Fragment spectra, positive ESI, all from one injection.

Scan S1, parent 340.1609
73.066(113) [C4H9O+]
79.022(70)
101.060(122) [C5H9O2+]
117.055(1000) [C5H9O3+]
118.058(61)
143.071(111) [C7H11O3+ (C6H15NO6 lost)]
187.061(141) [C8H11O5+ (C5H15NO4 lost)]
189.076(55) [C8H13O5+ (C5H13NO4 lost)]
215.056(67)
224.089(117)
233.066(242)
245.092(80)
287.113(203) [C13H19O7+ (2 H2O + NH3 lost)]
305.123(268) [C13H21O8+ (H2O + NH3 lost)]
Annotation: Tentative composition C13H26NO9+. This ion alone may not settle the call. RT = 2.5 min

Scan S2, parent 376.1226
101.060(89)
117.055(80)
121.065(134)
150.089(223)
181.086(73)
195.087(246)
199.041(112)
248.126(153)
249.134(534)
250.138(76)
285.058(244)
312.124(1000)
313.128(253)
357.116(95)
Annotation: Tentative composition C15H22NO10+. A better scan would help confirm this. RT = 2.5 min

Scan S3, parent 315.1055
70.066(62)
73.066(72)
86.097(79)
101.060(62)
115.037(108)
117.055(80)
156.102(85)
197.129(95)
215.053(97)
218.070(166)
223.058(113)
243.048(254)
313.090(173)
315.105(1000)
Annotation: By mass alone: 117.055 C5H9O3+, 101.060 C5H9O2+, 86.097 C5H12N+, 73.066 C4H9O+. Commonly read as 86.097 (leucine or isoleucine immonium), though other structures fit. No confident formula. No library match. RT = 2.5 min

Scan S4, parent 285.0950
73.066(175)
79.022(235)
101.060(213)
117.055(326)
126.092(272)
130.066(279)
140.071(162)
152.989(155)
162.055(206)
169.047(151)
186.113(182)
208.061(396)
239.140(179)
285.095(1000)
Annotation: By mass alone: 140.071 C7H10NO2+, 130.066 C9H8N+, 126.092 C7H12NO+, 117.055 C5H9O3+, 101.060 C5H9O2+, 73.066 C4H9O+. Commonly read as 130.066 (indole methylene), though other structures fit. No confident formula. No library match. RT = 2.5 min

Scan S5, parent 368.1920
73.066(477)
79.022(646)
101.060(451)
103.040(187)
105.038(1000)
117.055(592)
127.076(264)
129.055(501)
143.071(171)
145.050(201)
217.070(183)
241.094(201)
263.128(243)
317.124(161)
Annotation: By mass alone: 143.071 C7H11O3+, 129.055 C6H9O3+, 127.076 C7H11O2+, 117.055 C5H9O3+, 103.040 C4H7O3+, 101.060 C5H9O2+, 73.066 C4H9O+. No confident formula. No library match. RT = 2.5 min

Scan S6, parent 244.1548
70.066(220) [C4H8N+ (C8H14O4 lost)]
73.066(220) [C4H9O+ (C8H13NO3 lost)]
86.097(931) [C5H12N+ (C7H10O4 lost)]
91.055(173) [C7H7+ (C5H15NO4 lost)]
101.024(190) [C4H5O3+ (C8H17NO lost)]
101.060(187) [C5H9O2+ (C7H13NO2 lost)]
111.045(420) [C6H7O2+ (C6H15NO2 lost)]
117.055(1000) [C5H9O3+ (C7H13NO lost)]
120.081(176) [C8H10N+ (C4H12O4 lost)]
129.055(402) [C6H9O3+ (C6H13NO lost)]
164.083(241) [C10H12O2+•]
175.087(317)
197.129(304)
203.082(272)
Annotation: Tentative composition C12H22NO4+. RT = 2.5 min

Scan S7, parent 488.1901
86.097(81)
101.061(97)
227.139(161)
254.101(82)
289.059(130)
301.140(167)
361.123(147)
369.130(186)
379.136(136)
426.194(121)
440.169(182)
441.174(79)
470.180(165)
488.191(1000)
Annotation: Losses from the precursor: H2O to 470.180. By mass alone: 101.061 C5H9O2+, 86.097 C5H12N+. Commonly read as 86.097 (leucine or isoleucine immonium), though other structures fit. Formula candidates: C25H29F2N3O3P+ (92% of fragment height). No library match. RT = 2.5 min

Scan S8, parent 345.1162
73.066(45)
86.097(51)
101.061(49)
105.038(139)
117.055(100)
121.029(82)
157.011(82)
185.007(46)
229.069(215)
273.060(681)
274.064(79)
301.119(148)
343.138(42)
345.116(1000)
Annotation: By mass alone: 117.055 C5H9O3+, 101.061 C5H9O2+, 86.097 C5H12N+, 73.066 C4H9O+. No confident formula. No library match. RT = 2.5 min

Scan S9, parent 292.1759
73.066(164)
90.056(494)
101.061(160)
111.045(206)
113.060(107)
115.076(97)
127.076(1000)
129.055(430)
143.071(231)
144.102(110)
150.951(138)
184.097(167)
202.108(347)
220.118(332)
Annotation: Formula candidates: C13H26NO6+ (88% of fragment height). Top candidate: [M+H]+ of C13H25NO6. Under C13H26NO6+: assigned ions: 220.118 C9H18NO5+, 202.108 C9H16NO4+, 144.102 C7H14NO2+, 143.071 C7H11O3+, 129.055 C6H9O3+, 127.076 C7H11O2+, 115.076 C6H11O2+, 113.060 C6H9O2+, 111.045 C6H7O2+, 101.061 C5H9O2+, 90.056 C3H8NO2+, 73.066 C4H9O+. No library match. RT = 2.5 min

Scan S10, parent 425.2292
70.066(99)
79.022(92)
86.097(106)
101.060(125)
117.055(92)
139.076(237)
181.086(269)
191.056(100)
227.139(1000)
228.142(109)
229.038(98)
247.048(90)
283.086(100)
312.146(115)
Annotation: By mass alone: 117.055 C5H9O3+, 101.060 C5H9O2+, 86.097 C5H12N+. No confident formula. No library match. RT = 2.5 min

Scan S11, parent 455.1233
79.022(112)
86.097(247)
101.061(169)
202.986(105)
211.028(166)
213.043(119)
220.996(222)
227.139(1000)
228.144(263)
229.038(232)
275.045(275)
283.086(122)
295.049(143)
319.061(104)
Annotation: By mass alone: 101.061 C5H9O2+, 86.097 C5H12N+. Commonly read as 86.097 (leucine or isoleucine immonium), though other structures fit. Formula candidates: C18H23N4O8S+ (93% of fragment height). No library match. RT = 2.5 min

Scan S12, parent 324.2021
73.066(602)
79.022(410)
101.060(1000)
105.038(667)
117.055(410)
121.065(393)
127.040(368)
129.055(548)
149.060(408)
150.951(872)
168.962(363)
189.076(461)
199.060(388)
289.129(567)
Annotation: By mass alone: 121.065 C8H9O+, 117.055 C5H9O3+, 101.060 C5H9O2+. No confident formula. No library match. RT = 2.5 min

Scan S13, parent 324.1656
73.066(681) [C4H9O+]
79.022(371)
101.060(1000) [C5H9O2+]
105.038(757)
117.055(480) [C5H9O3+]
121.065(392) [C8H9O+]
127.040(439) [C6H7O3+ (C7H19NO5 lost)]
129.055(438) [C6H9O3+ (C7H17NO5 lost)]
149.060(684) [C9H9O2+ (C4H17NO6 lost)]
150.951(756)
171.960(354)
189.076(475) [C8H13O5+ (C5H13NO3 lost)]
199.060(425)
289.128(575) [C13H21O7+ (H2O + NH3 lost)]
Annotation: Ion C13H26NO8+, likely [M+NH4]+ of C13H22O8; structure open. A better scan would help confirm this. RT = 2.5 min

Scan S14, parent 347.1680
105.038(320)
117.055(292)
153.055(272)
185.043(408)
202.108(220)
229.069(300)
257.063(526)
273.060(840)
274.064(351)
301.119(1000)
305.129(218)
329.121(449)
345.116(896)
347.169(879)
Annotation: By mass alone: 117.055 C5H9O3+. No confident formula. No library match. RT = 2.5 min

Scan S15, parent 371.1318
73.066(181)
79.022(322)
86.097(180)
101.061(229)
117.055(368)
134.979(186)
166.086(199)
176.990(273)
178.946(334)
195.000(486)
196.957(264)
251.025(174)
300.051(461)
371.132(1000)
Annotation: By mass alone: 117.055 C5H9O3+, 101.061 C5H9O2+, 86.097 C5H12N+, 73.066 C4H9O+. Commonly read as 86.097 (leucine or isoleucine immonium), though other structures fit. No confident formula. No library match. RT = 2.6 min

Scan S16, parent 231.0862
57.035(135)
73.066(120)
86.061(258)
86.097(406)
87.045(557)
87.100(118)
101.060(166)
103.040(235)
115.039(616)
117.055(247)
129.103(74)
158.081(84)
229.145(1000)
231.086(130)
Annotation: By mass alone: 117.055 C5H9O3+, 115.039 C5H7O3+, 103.040 C4H7O3+, 101.060 C5H9O2+, 87.045 C4H7O2+, 86.061 C4H8NO+, 73.066 C4H9O+. No confident formula. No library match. RT = 2.6 min

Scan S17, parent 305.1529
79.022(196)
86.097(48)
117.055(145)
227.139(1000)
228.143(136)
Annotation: Formula candidates: C13H25N2O4S+ (92% of fragment height). Top candidate: [M+H]+ of C13H24N2O4S. Under C13H25N2O4S+: peaks explained: 227.139 C11H19N2O3+, 117.055 C5H9O3+, 86.097 C5H12N+, 79.022 C2H7OS+. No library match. RT = 2.6 min

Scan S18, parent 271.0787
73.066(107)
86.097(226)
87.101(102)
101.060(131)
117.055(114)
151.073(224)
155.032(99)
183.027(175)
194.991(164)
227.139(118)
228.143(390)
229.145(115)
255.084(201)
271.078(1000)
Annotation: By mass alone: 117.055 C5H9O3+, 101.060 C5H9O2+, 73.066 C4H9O+. No confident formula. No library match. RT = 2.6 min

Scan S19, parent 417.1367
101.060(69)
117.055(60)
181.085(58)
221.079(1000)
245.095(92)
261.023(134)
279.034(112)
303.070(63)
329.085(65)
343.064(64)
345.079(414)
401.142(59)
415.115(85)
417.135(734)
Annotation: By mass alone: 117.055 C5H9O3+, 101.060 C5H9O2+. No confident formula. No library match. RT = 2.6 min

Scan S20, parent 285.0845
73.066(64) [C4H9O+]
79.022(68)
101.060(82) [C5H9O2+ (C8H5N2NaO2 lost)]
117.055(94) [C5H9O3+ (C8H5N2NaO lost)]
130.066(152) [C9H8N+ (C4H6NNaO4 lost)]
135.044(43) [C8H7O2+ (C5H7N2NaO2 lost)]
152.989(43)
170.043(101) [C5H9NNaO4+ (C8H5N lost)]
186.113(48)
197.068(141) [C10H10N2NaO+ (C3H4O3 lost)]
209.129(127)
243.074(169) [C11H12N2NaO3+ (C2H2O lost)]
283.115(171)
285.086(1000) [precursor]
Annotation: Ion C13H14N2NaO4+, likely [M+Na]+ of C13H14N2O4; structure open. RT = 2.6 min

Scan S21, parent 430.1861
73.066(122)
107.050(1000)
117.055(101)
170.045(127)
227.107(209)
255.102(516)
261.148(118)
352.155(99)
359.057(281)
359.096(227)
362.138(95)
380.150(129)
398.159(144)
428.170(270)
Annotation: Reads as metal adduct ion. RT = 2.6 min

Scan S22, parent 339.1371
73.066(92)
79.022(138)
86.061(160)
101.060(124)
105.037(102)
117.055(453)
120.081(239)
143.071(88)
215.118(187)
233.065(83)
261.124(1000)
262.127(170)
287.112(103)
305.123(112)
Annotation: Formula candidates: C16H23N2O4S+ (82% of fragment height). Top candidate: [M+H]+ of C16H22N2O4S. Under C16H23N2O4S+: peaks explained: 261.124 C14H17N2O3+, 215.118 C13H15N2O+, 143.071 C7H11O3+, 120.081 C8H10N+, 117.055 C5H9O3+, 105.037 C4H9OS+, 101.060 C5H9O2+, 86.061 C4H8NO+, 79.022 C2H7OS+, 73.066 C4H9O+. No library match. RT = 2.6 min

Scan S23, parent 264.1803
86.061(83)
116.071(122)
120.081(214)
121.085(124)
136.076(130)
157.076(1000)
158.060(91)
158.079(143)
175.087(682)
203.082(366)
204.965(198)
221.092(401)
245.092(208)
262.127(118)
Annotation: By mass alone: 120.081 C8H10N+, 116.071 C5H10NO2+, 86.061 C4H8NO+. Commonly read as 120.081 (phenylalanine immonium), though other structures fit. No confident formula. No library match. RT = 2.6 min

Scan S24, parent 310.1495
73.066(264) [C4H9O+]
101.060(778) [C5H9O2+]
129.055(215) [C6H9O3+ (C6H15NO5 lost)]
149.060(454) [C9H9O2+ (C3H15NO6 lost)]
150.951(180)
155.070(992) [C8H11O3+ (C4H13NO5 lost)]
175.061(230) [C7H11O5+ (C5H13NO3 lost)]
183.066(1000) [C9H11O4+ (C3H13NO4 lost)]
240.023(205)
247.009(495)
250.007(258)
257.102(361) [C12H17O6+ (2 H2O + NH3 lost)]
268.018(238)
275.113(434) [C12H19O7+ (H2O + NH3 lost)]
Annotation: Ion C12H24NO8+, likely [M+NH4]+ of C12H20O8; structure open. RT = 2.6 min

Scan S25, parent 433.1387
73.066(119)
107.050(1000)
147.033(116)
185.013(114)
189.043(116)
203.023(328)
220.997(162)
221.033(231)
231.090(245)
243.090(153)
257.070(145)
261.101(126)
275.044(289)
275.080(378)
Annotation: By mass alone: 107.050 C7H7O+, 73.066 C4H9O+. Formula candidates: C16H25N4O8S+ (96% of fragment height). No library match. RT = 2.6 min

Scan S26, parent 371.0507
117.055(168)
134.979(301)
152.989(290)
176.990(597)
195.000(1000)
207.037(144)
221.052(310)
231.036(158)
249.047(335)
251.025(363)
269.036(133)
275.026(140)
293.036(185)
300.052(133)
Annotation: By mass alone: 117.055 C5H9O3+. No confident formula. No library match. RT = 2.6 min

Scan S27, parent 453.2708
101.060(82) [C5H9O2+]
208.015(53)
221.994(64)
227.139(1000) [C11H19N2O3+]
228.142(127)
233.132(61) [C18H17+]
259.049(59)
262.062(201)
263.060(141)
274.026(113)
274.108(56)
276.041(91)
292.035(52)
294.050(77)
Annotation: Tentative composition C22H37N4O6+. RT = 2.6 min

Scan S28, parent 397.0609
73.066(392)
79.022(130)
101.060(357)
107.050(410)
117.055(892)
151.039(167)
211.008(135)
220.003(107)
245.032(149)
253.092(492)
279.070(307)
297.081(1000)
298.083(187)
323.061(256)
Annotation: Losses from the precursor: C2H2O3 to 323.061. By mass alone: 117.055 C5H9O3+, 107.050 C7H7O+, 101.060 C5H9O2+. Formula candidates: C17H18ClN2O5S+ (87% of fragment height). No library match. RT = 2.6 min

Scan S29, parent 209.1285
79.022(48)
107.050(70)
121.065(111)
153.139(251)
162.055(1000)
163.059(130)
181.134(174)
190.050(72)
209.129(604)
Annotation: The ion is C11H17N2O2+. This ion alone may not settle the call. RT = 2.6 min

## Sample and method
Organism or sample type: Fusarium fujikuroi
Instrument: Q Exactive
Study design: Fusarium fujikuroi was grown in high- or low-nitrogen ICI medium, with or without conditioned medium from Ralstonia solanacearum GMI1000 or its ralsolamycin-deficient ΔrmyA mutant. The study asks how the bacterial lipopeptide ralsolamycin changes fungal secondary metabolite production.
Sample: material: culture extract; treatment: unconditioned medium control; medium: low-nitrogen ICI medium (6 mM NH4NO3)
Study: Fusarium
Tags: Co-Culture 10% ICI 100% ICI
